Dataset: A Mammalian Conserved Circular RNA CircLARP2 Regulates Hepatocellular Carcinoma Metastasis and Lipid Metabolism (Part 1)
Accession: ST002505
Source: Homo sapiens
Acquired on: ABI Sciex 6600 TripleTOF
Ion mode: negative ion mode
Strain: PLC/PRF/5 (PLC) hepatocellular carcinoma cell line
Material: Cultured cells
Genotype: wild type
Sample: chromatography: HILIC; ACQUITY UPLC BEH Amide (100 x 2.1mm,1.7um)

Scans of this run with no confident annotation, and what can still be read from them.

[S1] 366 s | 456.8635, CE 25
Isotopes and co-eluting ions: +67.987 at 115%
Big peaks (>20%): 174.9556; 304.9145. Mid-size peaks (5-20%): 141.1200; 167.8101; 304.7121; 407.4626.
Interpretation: Likely inorganic or metal-containing ion.

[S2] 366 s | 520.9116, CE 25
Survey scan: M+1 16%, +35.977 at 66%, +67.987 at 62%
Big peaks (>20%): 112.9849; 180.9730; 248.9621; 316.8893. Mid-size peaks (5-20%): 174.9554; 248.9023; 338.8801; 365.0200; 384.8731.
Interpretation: Likely inorganic or metal-containing ion.

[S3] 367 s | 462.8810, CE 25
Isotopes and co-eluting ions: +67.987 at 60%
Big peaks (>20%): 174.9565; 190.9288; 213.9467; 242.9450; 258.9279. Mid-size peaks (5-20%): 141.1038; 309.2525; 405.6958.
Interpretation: Likely inorganic or metal-containing ion.

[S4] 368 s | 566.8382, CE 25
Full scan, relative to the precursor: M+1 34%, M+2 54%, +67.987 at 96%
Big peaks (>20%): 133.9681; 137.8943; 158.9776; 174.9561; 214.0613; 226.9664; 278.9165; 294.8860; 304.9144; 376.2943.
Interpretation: Likely inorganic or metal-containing ion.

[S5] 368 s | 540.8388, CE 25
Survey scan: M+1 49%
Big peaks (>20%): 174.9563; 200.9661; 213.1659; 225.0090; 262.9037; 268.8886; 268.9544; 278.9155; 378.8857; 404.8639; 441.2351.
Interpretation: Likely inorganic or metal-containing ion.

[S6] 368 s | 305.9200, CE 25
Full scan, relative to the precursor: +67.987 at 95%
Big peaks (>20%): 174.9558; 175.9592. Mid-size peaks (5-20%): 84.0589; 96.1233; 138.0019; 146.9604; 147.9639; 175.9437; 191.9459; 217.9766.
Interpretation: Likely inorganic or metal-containing ion.

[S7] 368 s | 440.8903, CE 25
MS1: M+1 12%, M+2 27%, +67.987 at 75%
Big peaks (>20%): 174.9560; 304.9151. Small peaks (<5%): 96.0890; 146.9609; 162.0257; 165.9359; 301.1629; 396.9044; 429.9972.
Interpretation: Likely inorganic or metal-containing ion. This scan alone may not settle the call.

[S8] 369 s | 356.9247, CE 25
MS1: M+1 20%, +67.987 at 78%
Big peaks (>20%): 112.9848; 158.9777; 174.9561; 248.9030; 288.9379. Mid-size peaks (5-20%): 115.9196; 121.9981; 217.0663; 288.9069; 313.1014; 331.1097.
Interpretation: Likely inorganic or metal-containing ion.

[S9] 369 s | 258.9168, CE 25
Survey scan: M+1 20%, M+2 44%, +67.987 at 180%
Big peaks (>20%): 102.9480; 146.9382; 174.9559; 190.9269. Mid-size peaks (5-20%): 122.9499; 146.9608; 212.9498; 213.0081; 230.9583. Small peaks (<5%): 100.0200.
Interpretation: Likely inorganic or metal-containing ion.

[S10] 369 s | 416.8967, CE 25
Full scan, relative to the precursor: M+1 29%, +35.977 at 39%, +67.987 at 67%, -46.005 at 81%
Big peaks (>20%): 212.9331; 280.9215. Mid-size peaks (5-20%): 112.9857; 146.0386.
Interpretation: Likely inorganic or metal-containing ion.

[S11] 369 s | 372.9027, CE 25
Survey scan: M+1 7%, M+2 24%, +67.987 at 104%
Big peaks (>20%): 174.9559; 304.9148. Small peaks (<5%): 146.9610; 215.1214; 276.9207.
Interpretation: Likely inorganic or metal-containing ion.

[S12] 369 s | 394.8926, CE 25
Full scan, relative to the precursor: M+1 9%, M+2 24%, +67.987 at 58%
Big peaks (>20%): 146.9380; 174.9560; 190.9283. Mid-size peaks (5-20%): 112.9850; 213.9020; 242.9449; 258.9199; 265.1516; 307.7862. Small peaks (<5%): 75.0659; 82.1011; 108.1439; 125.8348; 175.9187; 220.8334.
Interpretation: Likely inorganic or metal-containing ion.

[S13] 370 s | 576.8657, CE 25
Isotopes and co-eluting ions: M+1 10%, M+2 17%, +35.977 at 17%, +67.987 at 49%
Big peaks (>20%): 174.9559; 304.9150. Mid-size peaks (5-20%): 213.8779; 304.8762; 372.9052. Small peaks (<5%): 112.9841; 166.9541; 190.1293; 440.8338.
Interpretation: Likely inorganic or metal-containing ion.

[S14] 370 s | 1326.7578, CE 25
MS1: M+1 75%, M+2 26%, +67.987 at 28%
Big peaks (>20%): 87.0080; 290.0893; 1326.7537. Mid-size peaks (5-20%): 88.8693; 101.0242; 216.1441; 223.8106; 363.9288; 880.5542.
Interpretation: Tentatively GM2 d18:1/14:0, CCCCCCCCCCCCCC=CC(O)C(COC1OC(CO)C(OC2OC(CO)C(OC3OC(CO)C(O)C(O)C3NC(C)=O)C(OC3(C(=O)O)CC(O)C(NC(C)=O)C(C(O)C(O)CO)O3)C2O)C(O)C1O)NC(=O)CCCCCCCCCCCCC or a related isomer (C63H113N3O26, [M-H]-).
Fragment ions: 1326.7537: C63H112N3O26- precursor | 290.0893: C11H16NO8- | 101.0242: C4H5O3-
Chance of each structure for C63H113N3O26 [M-H]-: GM2 d18:1/14:0, CCCCCCCCCCCCCC=CC(O)C(COC1OC(CO)C(OC2OC(CO)C(OC3OC(CO)C(O)C(O)C3NC(C)=O)C(OC3(C(=O)O)CC(O)C(NC(C)=O)C(C(O)C(O)CO)O3)C2O)C(O)C1O)NC(=O)CCCCCCCCCCCCC 50% | GM2 d20:1/12:0, CCCCCCCCCCCCCCCC=CC(O)C(COC1OC(CO)C(OC2OC(CO)C(OC3OC(CO)C(O)C(O)C3NC(C)=O)C(OC3(C(=O)O)CC(O)C(NC(C)=O)C(C(O)C(O)CO)O3)C2O)C(O)C1O)NC(=O)CCCCCCCCCCC 12% | none of these 38%

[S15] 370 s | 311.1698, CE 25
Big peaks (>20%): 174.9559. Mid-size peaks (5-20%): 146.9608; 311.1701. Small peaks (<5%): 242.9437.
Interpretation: Best ion formula, uncertain: C17H27O3S-. This spectrum alone may not be enough to confirm it. Much of the strong signal is not assigned to this ion. The spectrum may be mixed.

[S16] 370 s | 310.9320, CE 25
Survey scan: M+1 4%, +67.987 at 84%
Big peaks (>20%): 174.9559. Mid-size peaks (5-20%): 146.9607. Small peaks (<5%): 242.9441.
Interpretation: Likely inorganic or metal-containing ion.
